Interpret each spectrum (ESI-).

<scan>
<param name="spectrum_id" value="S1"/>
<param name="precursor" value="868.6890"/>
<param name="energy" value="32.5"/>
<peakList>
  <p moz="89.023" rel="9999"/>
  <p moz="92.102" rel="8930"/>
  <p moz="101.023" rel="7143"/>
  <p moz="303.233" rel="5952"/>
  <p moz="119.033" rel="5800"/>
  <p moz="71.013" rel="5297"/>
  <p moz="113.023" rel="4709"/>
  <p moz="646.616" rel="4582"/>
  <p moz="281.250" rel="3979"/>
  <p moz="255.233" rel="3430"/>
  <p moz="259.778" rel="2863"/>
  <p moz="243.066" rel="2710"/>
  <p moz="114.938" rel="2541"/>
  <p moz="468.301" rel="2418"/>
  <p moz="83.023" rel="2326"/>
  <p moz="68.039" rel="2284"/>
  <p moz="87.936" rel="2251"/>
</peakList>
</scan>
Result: Tentative composition C50H94NO10-. tR 208 s.

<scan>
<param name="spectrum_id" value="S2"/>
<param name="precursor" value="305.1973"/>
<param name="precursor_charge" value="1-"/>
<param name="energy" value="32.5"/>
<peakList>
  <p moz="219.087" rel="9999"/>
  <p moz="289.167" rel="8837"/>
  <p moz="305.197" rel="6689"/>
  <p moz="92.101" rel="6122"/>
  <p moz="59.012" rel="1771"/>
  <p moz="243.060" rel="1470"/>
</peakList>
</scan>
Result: Tentative composition C15H29O6-. This scan alone may not settle the call. tR 203 s.

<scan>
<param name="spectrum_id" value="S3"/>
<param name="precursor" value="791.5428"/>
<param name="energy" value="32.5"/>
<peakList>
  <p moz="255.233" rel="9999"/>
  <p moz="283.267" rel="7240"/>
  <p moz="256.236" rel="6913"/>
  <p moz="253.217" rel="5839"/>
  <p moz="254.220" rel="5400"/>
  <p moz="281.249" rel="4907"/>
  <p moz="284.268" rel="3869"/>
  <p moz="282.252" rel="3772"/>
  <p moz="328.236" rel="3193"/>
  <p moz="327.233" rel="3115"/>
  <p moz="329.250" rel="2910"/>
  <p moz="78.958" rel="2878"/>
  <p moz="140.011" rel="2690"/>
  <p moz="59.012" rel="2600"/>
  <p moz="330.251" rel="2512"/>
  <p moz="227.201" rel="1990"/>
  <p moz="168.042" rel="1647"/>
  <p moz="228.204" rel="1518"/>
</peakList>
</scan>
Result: Tentative composition C45H77NO8P-. What was isolated is the M+1 isotope of that ion. tR 198 s.

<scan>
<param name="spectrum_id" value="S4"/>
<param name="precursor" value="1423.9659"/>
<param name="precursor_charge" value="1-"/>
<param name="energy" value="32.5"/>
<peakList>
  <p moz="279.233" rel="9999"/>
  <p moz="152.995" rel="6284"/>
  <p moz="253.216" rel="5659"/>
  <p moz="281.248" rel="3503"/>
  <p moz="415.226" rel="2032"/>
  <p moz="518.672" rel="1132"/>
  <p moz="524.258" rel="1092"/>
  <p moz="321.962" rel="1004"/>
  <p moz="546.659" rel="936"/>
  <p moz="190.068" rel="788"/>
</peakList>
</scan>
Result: C79H141O17P2-; most likely C79H142O17P2 as [M-H]-. No structure assigned. Likely class: Glycerophospholipids. Confidence 0.79. tR 211 s.
Fragment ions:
  152.995 C3H6O5P-
  253.216 C16H29O2-
  279.233 C18H31O2-
  281.248 C18H33O2-
  415.226 C21H36O6P-

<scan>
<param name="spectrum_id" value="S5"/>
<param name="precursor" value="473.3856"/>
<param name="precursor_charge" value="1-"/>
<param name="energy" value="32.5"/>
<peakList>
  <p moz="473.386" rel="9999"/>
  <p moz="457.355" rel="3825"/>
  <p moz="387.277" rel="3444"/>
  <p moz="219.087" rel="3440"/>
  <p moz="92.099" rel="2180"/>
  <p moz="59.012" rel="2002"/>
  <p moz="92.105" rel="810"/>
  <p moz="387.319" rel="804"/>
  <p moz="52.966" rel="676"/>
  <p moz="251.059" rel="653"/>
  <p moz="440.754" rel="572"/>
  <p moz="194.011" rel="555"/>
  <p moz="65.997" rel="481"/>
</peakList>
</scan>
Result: Tentative composition C27H53O6-. This scan alone may not settle the call. tR 200 s.

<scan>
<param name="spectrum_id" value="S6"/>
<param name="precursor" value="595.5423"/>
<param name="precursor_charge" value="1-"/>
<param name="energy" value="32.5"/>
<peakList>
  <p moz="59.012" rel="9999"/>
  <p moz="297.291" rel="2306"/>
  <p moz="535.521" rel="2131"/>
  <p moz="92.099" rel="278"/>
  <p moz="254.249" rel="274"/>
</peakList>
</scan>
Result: Tentative composition C36H71N2O4-. tR 201 s.

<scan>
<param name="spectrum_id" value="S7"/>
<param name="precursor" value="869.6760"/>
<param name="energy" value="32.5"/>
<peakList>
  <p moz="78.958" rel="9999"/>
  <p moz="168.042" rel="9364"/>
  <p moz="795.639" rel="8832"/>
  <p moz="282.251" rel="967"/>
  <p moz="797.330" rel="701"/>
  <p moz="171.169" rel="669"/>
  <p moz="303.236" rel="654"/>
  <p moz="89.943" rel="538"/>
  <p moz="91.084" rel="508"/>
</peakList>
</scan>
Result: Ion formula C49H94N2O8P-; adduct and structure open. Likely class: Sphingolipids. Confidence 1.00. tR 202 s.
Fragment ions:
  168.042 C4H11NO4P-
  795.639 C46H88N2O6P- loss of C3H6O2

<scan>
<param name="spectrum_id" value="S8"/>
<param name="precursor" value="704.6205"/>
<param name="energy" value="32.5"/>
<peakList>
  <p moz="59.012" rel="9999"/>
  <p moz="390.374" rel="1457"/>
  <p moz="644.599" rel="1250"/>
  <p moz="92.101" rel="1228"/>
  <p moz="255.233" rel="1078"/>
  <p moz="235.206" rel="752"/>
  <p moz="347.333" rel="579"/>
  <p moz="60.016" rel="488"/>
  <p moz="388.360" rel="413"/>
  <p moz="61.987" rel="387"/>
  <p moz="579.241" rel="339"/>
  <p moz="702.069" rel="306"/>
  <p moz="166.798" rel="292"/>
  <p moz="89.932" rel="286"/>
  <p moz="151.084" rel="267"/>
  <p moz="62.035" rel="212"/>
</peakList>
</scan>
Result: Tentative composition C44H82NO5-. The spectrum may be mixed. tR 210 s.

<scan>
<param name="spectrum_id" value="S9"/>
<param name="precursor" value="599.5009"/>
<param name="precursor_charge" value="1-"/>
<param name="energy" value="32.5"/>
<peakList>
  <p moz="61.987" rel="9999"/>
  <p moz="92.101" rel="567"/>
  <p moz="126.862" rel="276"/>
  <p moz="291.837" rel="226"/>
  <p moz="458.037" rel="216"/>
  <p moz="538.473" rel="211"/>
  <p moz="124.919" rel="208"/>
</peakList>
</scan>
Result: Reads as inorganic or metal-containing ion. Confidence 0.65. tR 199 s.

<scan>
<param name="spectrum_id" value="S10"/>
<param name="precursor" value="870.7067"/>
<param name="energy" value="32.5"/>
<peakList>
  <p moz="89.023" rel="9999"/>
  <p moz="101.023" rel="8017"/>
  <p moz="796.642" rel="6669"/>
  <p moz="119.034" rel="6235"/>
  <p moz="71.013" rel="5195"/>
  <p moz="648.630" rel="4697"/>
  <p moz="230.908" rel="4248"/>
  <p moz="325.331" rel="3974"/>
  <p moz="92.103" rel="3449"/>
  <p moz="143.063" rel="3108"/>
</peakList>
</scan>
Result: Ion formula C50H96NO10-; adduct and structure open. tR 213 s.

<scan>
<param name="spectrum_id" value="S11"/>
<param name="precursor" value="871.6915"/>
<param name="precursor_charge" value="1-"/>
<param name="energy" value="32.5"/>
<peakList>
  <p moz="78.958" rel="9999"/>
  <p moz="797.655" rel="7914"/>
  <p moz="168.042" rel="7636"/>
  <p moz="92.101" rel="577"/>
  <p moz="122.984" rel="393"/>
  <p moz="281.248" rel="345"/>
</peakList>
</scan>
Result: C49H96N2O8P-; most likely C47H93N2O6P as [M+CH3COO]-. No structure assigned. Likely class: Sphingolipids. Confidence 0.99. tR 205 s.
Fragment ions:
  168.042 C4H11NO4P-
  797.655 C46H90N2O6P- loss of C3H6O2

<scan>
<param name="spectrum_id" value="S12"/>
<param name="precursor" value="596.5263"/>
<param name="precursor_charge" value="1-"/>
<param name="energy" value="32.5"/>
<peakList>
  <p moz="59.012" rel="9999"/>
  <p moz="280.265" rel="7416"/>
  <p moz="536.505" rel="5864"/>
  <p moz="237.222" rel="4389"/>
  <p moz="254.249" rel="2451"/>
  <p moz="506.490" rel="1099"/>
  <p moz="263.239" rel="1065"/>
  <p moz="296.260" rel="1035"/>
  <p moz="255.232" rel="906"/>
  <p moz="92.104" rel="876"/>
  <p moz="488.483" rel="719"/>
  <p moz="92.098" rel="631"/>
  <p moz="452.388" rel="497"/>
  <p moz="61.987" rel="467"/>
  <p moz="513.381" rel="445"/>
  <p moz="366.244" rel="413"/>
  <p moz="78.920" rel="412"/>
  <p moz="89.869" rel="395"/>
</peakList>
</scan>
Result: Tentatively the lipid Cer 34:1;O2 (C34H67NO3, [M+CH3COO]-). Confidence 0.55. tR 198 s.
Fragment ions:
  237.222 C16H29O-
  254.249 C16H32NO-
  255.232 C16H31O2-
  263.239 C18H31O-
  280.265 C18H34NO-
  296.260 C18H34NO2-
  488.483 C33H62NO-
  536.505 C34H66NO3- loss of C2H4O2

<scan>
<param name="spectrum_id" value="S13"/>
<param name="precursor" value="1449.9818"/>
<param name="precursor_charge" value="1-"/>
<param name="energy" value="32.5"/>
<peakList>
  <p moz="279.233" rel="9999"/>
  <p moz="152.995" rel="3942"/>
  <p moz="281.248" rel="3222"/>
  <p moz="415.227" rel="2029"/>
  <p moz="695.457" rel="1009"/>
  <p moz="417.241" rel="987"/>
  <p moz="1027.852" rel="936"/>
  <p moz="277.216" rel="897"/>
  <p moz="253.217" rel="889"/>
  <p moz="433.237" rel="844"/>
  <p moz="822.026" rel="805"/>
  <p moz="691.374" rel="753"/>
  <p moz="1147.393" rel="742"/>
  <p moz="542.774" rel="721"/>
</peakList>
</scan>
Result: C81H143O17P2-; most likely C81H144O17P2 as [M-H]-. No structure assigned. Likely class: Glycerophospholipids. This scan alone may not settle the call. Confidence 0.72. tR 212 s.
Fragment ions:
  152.995 C3H6O5P-
  253.217 C16H29O2-
  277.216 C18H29O2-
  279.233 C18H31O2-
  281.248 C18H33O2-
  415.227 C28H31O3-
  417.241 C21H38O6P-

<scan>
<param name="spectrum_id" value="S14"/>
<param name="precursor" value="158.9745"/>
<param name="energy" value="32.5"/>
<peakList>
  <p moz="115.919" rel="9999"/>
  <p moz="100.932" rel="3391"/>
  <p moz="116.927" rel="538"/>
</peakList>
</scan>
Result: Reads as inorganic or metal-containing ion. Confidence 0.80. The spectrum may be mixed. tR 218 s.

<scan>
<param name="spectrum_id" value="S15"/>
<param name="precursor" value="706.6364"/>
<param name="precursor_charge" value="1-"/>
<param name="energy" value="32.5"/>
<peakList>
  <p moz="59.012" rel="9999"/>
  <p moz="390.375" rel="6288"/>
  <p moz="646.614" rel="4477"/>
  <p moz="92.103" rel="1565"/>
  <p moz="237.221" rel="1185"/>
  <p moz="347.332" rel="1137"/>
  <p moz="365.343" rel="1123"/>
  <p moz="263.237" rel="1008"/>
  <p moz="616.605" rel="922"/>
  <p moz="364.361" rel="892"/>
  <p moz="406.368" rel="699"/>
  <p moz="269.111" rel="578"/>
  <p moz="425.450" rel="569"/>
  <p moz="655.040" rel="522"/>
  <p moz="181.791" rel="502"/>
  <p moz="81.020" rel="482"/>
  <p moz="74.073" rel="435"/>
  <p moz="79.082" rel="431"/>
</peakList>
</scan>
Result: Ion formula C44H84NO5-; adduct and structure open. Likely class: Sphingolipids. Confidence 1.00. tR 213 s.
Fragment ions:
  81.020 CH5O4-
  263.237 C18H31O-
  347.332 C24H43O-
  365.343 C24H45O2-
  390.375 C26H48NO-
  406.368 C26H48NO2-
  616.605 C41H78NO2- loss of C3H6O3
  646.614 C42H80NO3- loss of C2H4O2

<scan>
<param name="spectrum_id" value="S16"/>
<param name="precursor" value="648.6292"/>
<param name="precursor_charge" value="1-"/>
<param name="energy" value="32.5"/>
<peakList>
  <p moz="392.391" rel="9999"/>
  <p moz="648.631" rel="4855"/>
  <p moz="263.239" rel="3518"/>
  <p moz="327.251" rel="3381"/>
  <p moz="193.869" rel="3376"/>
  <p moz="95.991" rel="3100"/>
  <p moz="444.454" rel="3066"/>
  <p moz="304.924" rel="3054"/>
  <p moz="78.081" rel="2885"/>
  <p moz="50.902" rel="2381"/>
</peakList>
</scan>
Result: Ion formula C42H82NO3-; adduct and structure open. This scan alone may not settle the call. tR 218 s.

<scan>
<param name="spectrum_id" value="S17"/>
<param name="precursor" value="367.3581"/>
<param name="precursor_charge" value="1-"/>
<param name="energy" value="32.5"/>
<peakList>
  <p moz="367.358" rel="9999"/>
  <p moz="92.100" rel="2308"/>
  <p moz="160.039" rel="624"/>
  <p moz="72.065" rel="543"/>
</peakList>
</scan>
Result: Ion formula C24H47O2-; adduct and structure open. tR 199 s.

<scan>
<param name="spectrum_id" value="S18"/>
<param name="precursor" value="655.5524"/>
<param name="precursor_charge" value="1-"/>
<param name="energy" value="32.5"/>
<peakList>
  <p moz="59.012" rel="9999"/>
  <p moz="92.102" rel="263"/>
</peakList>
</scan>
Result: Tentative composition C39H75O7-. tR 217 s.

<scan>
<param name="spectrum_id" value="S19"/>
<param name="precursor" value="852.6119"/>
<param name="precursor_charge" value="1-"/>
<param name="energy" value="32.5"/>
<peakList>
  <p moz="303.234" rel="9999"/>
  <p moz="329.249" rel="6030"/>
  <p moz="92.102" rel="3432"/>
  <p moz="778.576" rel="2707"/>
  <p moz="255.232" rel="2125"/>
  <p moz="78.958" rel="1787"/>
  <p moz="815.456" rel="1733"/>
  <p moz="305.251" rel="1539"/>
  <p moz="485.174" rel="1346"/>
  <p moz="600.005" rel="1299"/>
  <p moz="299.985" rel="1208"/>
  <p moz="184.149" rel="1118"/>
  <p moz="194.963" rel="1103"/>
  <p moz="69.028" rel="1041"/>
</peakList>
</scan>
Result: Tentative composition C48H87NO9P-. Confidence 0.83. tR 197 s.
Fragment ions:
  255.232 C16H31O2-
  303.234 C20H31O2-
  329.249 C22H33O2-
  778.576 C45H81NO7P- loss of C3H6O2

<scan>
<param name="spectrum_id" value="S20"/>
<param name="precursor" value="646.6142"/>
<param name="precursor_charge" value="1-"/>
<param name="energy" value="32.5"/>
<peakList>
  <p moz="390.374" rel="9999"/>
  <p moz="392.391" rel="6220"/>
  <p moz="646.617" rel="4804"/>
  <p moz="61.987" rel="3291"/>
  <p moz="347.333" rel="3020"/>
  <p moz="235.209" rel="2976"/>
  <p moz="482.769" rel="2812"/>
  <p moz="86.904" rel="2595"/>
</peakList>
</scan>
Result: Tentative composition C42H80NO3-. Likely class: Sphingolipids. Confidence 0.81. tR 214 s.
Fragment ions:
  347.333 C24H43O-
  390.374 C26H48NO-
  392.391 C26H50NO-
  646.617 C42H80NO3- precursor

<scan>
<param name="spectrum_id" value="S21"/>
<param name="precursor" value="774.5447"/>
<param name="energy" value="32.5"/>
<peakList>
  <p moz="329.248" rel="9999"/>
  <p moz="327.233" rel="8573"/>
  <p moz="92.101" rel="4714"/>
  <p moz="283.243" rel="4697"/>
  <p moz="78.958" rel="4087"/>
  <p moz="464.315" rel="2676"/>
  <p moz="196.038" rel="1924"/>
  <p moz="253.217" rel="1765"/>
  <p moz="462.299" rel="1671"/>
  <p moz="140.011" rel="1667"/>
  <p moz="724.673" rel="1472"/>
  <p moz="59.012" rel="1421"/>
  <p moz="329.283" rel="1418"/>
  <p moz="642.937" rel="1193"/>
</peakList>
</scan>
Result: Tentatively the lipid PE O-40:7 (C45H78NO7P, [M-H]-). Confidence 0.52. tR 207 s.
Fragment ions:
  140.011 C2H7NO4P-
  196.038 C5H11NO5P-
  253.217 C16H29O2-
  283.243 C21H31-
  327.233 C22H31O2-
  329.248 C22H33O2-
  462.299 C23H45NO6P-

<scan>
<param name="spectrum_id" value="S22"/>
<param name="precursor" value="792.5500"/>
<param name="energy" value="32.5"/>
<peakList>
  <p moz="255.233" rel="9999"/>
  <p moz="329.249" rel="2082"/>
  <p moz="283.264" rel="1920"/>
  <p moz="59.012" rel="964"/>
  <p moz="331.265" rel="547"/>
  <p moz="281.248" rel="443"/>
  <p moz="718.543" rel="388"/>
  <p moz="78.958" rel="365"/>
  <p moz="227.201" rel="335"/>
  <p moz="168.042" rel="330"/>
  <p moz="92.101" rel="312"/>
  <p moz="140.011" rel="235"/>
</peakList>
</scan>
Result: Tentatively the lipid PE 38:2 (C43H82NO8P, [M+Na-2H]-). This ion alone may not settle the call. Confidence 0.53. The spectrum may be mixed. tR 199 s.
Fragment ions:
  255.233 C16H31O2-
  281.248 C18H33O2-
  283.264 C18H35O2-
  329.249 C22H33O2-
  331.265 C22H35O2-

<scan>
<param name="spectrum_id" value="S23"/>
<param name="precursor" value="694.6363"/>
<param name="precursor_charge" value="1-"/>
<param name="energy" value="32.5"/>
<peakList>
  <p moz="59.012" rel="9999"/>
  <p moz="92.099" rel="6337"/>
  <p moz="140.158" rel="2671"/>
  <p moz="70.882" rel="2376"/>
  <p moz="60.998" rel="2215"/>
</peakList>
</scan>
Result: Tentative composition C43H84NO5-. tR 216 s.

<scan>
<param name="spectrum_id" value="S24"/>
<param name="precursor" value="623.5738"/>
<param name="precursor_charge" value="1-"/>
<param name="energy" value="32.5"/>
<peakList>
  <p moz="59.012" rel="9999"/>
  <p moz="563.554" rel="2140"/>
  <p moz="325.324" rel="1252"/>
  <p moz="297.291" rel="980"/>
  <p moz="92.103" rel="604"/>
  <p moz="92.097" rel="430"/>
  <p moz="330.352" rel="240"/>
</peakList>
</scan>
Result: Tentative composition C38H75N2O4-. tR 206 s.

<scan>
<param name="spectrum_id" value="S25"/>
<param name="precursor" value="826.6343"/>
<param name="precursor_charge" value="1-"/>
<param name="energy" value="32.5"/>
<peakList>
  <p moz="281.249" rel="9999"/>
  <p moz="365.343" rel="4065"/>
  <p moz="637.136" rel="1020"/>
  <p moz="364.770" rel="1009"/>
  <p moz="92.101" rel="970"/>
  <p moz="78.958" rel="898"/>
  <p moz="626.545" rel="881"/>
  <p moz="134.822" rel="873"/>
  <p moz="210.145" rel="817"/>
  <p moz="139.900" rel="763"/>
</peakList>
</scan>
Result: C47H89NO8P-; most likely C47H90NO8P as [M-H]-. No structure assigned. Likely class: Glycerophospholipids. This scan alone may not settle the call. Confidence 0.93. tR 212 s.
Fragment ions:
  281.249 C18H33O2-
  365.343 C24H45O2-

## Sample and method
Species: Homo sapiens
Mass spectrometer: Thermo Q Exactive Orbitrap
Strain: A375
Material: melanoma cells
Method: negative ion mode, C18 reversed phase
Extract: methanol
Run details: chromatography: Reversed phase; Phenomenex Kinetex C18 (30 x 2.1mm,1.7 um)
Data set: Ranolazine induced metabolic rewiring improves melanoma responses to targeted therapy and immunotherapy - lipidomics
